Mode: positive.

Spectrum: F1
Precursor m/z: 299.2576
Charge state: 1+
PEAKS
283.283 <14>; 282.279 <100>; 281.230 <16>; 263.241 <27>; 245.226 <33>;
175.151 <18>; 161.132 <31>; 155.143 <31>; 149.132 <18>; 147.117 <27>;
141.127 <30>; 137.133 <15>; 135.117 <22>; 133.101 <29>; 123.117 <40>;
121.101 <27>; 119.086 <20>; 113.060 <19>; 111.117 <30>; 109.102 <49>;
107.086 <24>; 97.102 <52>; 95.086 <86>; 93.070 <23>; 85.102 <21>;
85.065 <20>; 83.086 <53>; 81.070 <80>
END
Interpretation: Losses from the precursor: 3 H2O to 245.226. Composition C18H35O3+; not identified further. Class: Fatty Acyls. Eluted at 5.1 min.

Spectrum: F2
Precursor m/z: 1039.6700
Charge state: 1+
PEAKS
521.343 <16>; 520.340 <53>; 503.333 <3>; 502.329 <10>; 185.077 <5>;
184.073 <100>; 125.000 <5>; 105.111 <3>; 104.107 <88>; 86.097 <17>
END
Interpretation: Ion formula probably C52H101N2O14P2+. Class: Glycerophospholipids. Eluted at 5.1 min.

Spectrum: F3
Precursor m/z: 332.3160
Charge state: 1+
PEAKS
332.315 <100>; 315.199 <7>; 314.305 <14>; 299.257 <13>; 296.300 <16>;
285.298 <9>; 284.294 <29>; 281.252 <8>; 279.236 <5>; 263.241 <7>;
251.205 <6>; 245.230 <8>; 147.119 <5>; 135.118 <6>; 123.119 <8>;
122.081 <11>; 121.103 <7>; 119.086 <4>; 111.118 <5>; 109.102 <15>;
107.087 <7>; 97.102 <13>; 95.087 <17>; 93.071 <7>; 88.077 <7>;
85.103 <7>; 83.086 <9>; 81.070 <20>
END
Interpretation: Ion formula probably C19H42NO3+. This scan alone may not settle the call. Eluted at 5.1 min.

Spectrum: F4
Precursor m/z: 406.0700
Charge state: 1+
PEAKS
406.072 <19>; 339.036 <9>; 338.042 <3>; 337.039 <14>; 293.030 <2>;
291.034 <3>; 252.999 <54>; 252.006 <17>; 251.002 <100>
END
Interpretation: [M+H]+ of C19H17Cl2N3O3, probably Difenoconazole, CC1COC(Cn2cncn2)(c2ccc(Oc3ccc(Cl)cc3)cc2Cl)O1. Class: Benzene and substituted derivatives. Eluted at 5.2 min.
Possible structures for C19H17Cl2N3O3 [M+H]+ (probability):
Difenoconazole, CC1COC(Cn2cncn2)(c2ccc(Oc3ccc(Cl)cc3)cc2Cl)O1 (89%)
something else (11%)

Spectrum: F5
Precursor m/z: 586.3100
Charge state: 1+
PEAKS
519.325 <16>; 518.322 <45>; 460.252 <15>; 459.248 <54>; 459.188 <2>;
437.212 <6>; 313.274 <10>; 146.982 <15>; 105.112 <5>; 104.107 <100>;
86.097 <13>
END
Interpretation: Fragments with one fitting formula: 104.107 C5H14NO+, 86.097 C5H12N+. Possible markers: 104.107 (choline). Candidate ion formulas, none certain: C35H44N3O3S+ (78% of fragment height). Eluted at 5.2 min.

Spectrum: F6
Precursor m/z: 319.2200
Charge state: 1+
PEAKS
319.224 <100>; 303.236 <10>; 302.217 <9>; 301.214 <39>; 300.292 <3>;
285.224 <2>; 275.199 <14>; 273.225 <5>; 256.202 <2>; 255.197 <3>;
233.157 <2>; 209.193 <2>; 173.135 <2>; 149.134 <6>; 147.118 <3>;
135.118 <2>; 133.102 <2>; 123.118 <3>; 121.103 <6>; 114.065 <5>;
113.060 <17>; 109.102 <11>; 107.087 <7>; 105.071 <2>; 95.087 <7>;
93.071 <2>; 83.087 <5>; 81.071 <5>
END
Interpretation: Fragments with one fitting formula: 113.060 C6H9O2+, 109.102 C8H13+. Eluted at 5.2 min.

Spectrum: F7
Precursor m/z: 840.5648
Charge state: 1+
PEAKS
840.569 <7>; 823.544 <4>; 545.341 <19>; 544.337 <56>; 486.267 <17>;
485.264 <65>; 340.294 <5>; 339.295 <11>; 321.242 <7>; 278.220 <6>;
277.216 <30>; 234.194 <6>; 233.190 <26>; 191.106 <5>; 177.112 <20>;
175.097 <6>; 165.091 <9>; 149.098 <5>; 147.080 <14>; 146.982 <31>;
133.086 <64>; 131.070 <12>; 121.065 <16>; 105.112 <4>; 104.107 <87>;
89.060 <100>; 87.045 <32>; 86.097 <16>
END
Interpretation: Fragments with one fitting formula: 133.086 C6H13O3+, 131.070 C6H11O3+, 121.065 C8H9O+, 104.107 C5H14NO+, 89.060 C4H9O2+, 87.045 C4H7O2+, 86.097 C5H12N+. Possible markers: 133.086 (polyethylene glycol unit), 104.107 (choline), 89.060 (polyethylene glycol unit). Eluted at 5.2 min.

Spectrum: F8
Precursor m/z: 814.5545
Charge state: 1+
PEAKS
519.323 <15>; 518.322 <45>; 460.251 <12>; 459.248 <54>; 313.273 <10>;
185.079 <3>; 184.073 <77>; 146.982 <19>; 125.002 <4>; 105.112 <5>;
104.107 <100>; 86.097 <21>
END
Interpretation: Fragments with one fitting formula: 104.107 C5H14NO+, 86.097 C5H12N+. Possible markers: 104.107 (choline). Eluted at 5.2 min.

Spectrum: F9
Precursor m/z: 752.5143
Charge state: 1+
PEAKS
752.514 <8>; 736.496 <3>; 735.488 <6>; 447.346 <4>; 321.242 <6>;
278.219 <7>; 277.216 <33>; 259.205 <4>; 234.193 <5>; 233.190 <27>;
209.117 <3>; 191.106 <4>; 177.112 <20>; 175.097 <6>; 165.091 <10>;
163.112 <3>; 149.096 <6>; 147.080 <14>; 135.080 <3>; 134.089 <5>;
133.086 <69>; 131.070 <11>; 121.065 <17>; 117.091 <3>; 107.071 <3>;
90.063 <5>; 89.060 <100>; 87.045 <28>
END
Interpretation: Fragments: 277.216 C18H29O2+, 133.086 C6H13O3+, 89.060 C4H9O2+, 87.045 C4H7O2+. [M+NH4]+ of C38H70O13, probably CC(C)(C)CC(C)(C)c1ccc(OCCOCCOCCOCCOCCOCCOCCOCCOCCOCCOCCOCCO)cc1. Class: Benzene and substituted derivatives. Eluted at 5.3 min.
Possible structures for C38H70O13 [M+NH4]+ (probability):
CC(C)(C)CC(C)(C)c1ccc(OCCOCCOCCOCCOCCOCCOCCOCCOCCOCCOCCOCCO)cc1 (72%)
CCCCCCCCc1ccc(OCCOCCOCCOCCOCCOCCOCCOCCOCCOCCOCCOCCO)cc1 (4%)
something else (24%)

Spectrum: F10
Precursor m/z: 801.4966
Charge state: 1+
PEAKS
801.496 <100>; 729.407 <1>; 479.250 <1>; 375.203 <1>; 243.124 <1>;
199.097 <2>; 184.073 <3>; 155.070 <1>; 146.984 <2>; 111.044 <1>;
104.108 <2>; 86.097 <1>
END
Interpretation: Fragments with one fitting formula: 155.070 C8H11O3+, 86.097 C5H12N+. Eluted at 5.3 min.

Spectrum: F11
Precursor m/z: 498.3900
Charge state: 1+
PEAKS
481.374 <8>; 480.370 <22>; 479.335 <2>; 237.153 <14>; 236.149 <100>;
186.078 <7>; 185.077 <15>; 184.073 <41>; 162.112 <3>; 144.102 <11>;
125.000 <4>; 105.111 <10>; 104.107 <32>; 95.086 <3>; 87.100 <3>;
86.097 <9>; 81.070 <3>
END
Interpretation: Fragments with one fitting formula: 104.107 C5H14NO+, 86.097 C5H12N+. Possible markers: 104.107 (choline). Eluted at 5.3 min.

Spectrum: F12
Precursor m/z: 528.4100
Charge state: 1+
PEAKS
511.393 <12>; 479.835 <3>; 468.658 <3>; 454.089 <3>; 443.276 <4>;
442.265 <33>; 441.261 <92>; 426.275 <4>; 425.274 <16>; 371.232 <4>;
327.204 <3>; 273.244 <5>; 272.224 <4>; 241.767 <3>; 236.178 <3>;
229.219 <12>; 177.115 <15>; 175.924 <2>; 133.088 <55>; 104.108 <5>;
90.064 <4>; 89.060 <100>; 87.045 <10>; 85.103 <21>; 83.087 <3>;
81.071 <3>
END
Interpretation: Main product ions: 273.244 C16H33O3+, 89.060 C4H9O2+. C26H58NO9+; most likely C26H54O9 as [M+NH4]+. No structure assigned. Eluted at 5.3 min.

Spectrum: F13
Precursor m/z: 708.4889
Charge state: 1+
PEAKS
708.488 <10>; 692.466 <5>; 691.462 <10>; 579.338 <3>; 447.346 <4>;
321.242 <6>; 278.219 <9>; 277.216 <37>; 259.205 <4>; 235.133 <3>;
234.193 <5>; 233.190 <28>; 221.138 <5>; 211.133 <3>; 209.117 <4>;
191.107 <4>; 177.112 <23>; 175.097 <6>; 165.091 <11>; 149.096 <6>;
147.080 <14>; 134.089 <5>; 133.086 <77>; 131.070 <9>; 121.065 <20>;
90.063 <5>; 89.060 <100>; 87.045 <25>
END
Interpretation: Fragments: 233.190 C16H25O+, 133.086 C6H13O3+, 89.060 C4H9O2+. [M+NH4]+ of C36H66O12; best candidate, uncertain: Octoxynol-11, CC(C)(C)CC(C)(C)c1ccc(OCCOCCOCCOCCOCCOCCOCCOCCOCCOCCOCCO)cc1. Eluted at 5.3 min.
Possible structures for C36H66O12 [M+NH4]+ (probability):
Octoxynol-11, CC(C)(C)CC(C)(C)c1ccc(OCCOCCOCCOCCOCCOCCOCCOCCOCCOCCOCCO)cc1 (58%)
CCCCCCCCc1ccc(OCCOCCOCCOCCOCCOCCOCCOCCOCCOCCOCCO)cc1 (8%)
something else (34%)

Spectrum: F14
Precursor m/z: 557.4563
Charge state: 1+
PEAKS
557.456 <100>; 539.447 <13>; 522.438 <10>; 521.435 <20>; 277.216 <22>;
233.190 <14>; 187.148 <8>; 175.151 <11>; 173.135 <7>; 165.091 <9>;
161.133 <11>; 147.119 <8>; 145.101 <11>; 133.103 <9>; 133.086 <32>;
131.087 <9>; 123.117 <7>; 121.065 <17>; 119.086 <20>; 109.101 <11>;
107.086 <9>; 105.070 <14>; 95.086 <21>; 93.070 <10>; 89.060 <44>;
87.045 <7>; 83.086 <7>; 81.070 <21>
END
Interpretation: Losses from the precursor: H2O to 539.447, 2 H2O to 521.435. Ion formula probably C36H61O4+. Eluted at 5.3 min.

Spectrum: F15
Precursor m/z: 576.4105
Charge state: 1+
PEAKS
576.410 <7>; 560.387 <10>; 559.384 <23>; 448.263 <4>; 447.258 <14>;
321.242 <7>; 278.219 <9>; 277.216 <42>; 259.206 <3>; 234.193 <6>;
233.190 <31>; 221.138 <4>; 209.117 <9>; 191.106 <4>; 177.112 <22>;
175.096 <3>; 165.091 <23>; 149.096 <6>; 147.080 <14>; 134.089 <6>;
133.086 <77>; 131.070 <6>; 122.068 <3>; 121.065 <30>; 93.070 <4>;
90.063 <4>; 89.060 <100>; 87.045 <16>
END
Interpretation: [M+NH4]+ of C30H54O9; best candidate, uncertain: Anapoe-X-114, CC(C)(C)CC(C)(C)c1ccc(OCCOCCOCCOCCOCCOCCOCCOCCO)cc1. Eluted at 5.3 min.
Possible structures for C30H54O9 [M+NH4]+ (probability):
Anapoe-X-114, CC(C)(C)CC(C)(C)c1ccc(OCCOCCOCCOCCOCCOCCOCCOCCO)cc1 (53%)
CCCCCCCCc1ccc(OCCOCCOCCOCCOCCOCCOCCOCCO)cc1 (11%)
something else (36%)

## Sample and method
Organism or sample type: Zea mays
Mass spectrometer: Q-Exactive
Study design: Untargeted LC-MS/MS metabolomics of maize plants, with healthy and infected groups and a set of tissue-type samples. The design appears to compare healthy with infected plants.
Run details: method: Q-Exactive LC-MS/MS
Study: 3D-Maize I
Repository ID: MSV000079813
